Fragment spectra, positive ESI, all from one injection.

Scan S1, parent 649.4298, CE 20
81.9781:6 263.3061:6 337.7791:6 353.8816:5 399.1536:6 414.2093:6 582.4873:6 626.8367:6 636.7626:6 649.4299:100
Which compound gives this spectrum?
The ion is C32H66KO10+. Another ion of the same compound would help confirm this.

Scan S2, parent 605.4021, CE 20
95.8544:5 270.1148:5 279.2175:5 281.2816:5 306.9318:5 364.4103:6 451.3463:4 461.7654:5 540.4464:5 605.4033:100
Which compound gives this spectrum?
Best ion formula, uncertain: C30H62KO9+. Another ion of the same compound would help confirm this.

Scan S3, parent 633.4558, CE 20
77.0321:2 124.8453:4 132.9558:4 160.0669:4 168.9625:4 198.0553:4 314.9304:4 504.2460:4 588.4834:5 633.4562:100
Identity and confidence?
The ion is C32H66NaO10+. Another ion of the same compound would help confirm this.

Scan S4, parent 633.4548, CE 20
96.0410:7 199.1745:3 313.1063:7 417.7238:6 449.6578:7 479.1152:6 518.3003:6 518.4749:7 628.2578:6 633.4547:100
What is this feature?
The ion is C32H66NaO10+. Another ion of the same compound would help confirm this.

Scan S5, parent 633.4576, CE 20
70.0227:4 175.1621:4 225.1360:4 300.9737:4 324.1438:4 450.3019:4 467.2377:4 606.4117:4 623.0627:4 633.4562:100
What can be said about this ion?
Best ion formula, uncertain: C32H66NaO10+. Another ion of the same compound would help confirm this.

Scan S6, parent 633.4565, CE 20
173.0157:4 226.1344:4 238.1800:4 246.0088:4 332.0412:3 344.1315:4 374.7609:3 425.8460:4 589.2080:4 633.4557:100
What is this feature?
The ion is C32H66NaO10+. Another ion of the same compound would help confirm this.

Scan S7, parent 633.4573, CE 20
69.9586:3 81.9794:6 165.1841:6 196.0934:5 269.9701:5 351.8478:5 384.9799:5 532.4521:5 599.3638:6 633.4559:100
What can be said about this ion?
Best ion formula, uncertain: C32H66NaO10+. Another ion of the same compound would help confirm this.

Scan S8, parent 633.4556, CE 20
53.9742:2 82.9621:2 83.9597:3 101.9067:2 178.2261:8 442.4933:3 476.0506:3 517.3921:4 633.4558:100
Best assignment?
The ion is C32H66NaO10+. Another ion of the same compound would help confirm this.

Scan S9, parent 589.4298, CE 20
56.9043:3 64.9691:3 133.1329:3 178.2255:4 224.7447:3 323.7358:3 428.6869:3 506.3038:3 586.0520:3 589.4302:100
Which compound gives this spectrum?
Best ion formula, uncertain: C30H62NaO9+. Another ion of the same compound would help confirm this.

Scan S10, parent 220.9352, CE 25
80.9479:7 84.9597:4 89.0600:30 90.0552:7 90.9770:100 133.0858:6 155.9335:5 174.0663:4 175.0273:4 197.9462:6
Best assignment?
Likely inorganic or metal-containing ion. A better scan would help confirm this.

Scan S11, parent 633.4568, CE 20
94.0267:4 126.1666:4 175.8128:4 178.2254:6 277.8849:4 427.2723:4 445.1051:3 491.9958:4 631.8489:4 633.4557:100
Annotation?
The ion is C32H66NaO10+. Another ion of the same compound would help confirm this.

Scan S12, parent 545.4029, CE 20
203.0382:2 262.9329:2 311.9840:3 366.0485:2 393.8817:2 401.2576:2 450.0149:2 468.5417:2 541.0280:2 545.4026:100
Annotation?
The ion is C28H58NaO8+. Another ion of the same compound would help confirm this.

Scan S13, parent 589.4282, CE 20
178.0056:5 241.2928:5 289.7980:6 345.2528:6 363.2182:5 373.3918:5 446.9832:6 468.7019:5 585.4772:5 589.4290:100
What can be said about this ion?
Best ion formula, uncertain: C30H62NaO9+. Another ion of the same compound would help confirm this.

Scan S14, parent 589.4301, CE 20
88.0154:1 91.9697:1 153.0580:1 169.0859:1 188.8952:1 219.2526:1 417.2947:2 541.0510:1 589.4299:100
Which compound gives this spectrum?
Best ion formula, uncertain: C30H62NaO9+. Another ion of the same compound would help confirm this.

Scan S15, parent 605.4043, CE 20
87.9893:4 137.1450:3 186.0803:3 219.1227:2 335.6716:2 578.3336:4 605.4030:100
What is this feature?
Best ion formula, uncertain: C30H62KO9+. Another ion of the same compound would help confirm this.

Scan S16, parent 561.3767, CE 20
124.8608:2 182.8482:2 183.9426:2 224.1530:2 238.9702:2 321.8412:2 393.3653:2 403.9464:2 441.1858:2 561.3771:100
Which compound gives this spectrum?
Best ion formula, uncertain: C28H58KO8+. Another ion of the same compound would help confirm this.

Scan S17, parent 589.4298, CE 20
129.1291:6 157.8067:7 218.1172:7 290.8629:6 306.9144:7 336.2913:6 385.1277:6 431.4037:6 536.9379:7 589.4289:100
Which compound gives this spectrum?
Best ion formula, uncertain: C30H62NaO9+. Another ion of the same compound would help confirm this.

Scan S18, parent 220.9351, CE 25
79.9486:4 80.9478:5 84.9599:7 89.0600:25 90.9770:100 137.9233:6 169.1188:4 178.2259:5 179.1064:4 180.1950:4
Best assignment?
Likely inorganic or metal-containing ion. A better scan would help confirm this.

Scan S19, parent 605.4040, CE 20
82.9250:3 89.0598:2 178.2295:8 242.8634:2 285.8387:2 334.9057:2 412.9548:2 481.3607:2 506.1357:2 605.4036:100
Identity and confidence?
Best ion formula, uncertain: C30H62KO9+. Another ion of the same compound would help confirm this.

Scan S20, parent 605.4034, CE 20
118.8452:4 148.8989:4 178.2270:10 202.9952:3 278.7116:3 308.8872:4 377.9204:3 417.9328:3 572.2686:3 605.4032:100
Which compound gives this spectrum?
Best ion formula, uncertain: C30H62KO9+. Another ion of the same compound would help confirm this.

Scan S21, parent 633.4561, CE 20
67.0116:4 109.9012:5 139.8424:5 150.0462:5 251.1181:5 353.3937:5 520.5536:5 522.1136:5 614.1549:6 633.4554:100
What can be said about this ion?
The ion is C32H66NaO10+. Another ion of the same compound would help confirm this.

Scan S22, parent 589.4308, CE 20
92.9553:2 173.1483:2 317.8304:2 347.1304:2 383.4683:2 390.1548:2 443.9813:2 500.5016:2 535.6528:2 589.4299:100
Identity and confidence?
Best ion formula, uncertain: C30H62NaO9+. Another ion of the same compound would help confirm this.

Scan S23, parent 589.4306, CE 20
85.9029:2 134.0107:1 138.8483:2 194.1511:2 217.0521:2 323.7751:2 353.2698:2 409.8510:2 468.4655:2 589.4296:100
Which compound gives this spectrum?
Best ion formula, uncertain: C30H62NaO9+. Another ion of the same compound would help confirm this.

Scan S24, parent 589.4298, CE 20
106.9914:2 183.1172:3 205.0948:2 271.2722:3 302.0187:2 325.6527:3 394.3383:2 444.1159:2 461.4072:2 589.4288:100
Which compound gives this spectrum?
Best ion formula, uncertain: C30H62NaO9+. Another ion of the same compound would help confirm this.

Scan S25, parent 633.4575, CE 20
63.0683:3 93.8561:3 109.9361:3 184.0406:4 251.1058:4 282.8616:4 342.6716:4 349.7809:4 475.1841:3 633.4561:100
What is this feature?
The ion is C32H66NaO10+. Another ion of the same compound would help confirm this.

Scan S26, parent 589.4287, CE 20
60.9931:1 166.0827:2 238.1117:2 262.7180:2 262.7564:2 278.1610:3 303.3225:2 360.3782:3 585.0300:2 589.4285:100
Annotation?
Best ion formula, uncertain: C30H62NaO9+. Another ion of the same compound would help confirm this.

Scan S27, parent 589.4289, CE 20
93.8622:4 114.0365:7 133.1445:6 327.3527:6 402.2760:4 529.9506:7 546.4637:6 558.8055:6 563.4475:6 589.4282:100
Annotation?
Best ion formula, uncertain: C30H62NaO9+. Another ion of the same compound would help confirm this.

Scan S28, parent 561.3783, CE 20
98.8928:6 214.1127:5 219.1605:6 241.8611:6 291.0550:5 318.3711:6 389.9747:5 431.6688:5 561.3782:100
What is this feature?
Best ion formula, uncertain: C28H58KO8+. Another ion of the same compound would help confirm this.

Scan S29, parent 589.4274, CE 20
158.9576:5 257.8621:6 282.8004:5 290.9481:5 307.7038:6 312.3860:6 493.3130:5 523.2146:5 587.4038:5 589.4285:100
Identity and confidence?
Best ion formula, uncertain: C30H62NaO9+. Another ion of the same compound would help confirm this.

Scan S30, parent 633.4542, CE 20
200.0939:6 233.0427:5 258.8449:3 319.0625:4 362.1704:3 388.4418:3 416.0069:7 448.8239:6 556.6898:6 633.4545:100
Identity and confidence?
The ion is C32H66NaO10+. Another ion of the same compound would help confirm this.

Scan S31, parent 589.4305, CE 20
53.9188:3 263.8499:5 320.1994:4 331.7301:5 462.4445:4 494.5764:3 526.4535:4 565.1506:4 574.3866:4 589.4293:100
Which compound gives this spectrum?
Best ion formula, uncertain: C30H62NaO9+. Another ion of the same compound would help confirm this.

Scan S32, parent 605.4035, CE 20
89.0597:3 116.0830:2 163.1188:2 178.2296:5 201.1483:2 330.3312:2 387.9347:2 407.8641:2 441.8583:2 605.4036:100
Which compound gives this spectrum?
Best ion formula, uncertain: C30H62KO9+. Another ion of the same compound would help confirm this.

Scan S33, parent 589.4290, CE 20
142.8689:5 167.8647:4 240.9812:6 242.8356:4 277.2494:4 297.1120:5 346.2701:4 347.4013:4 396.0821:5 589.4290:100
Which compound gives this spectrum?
Best ion formula, uncertain: C30H62NaO9+. Another ion of the same compound would help confirm this.

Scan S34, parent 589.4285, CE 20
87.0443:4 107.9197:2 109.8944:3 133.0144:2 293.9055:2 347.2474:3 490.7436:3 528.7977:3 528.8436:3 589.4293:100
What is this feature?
Best ion formula, uncertain: C30H62NaO9+. Another ion of the same compound would help confirm this.

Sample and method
Organism listed for the study: Homo sapiens
Study: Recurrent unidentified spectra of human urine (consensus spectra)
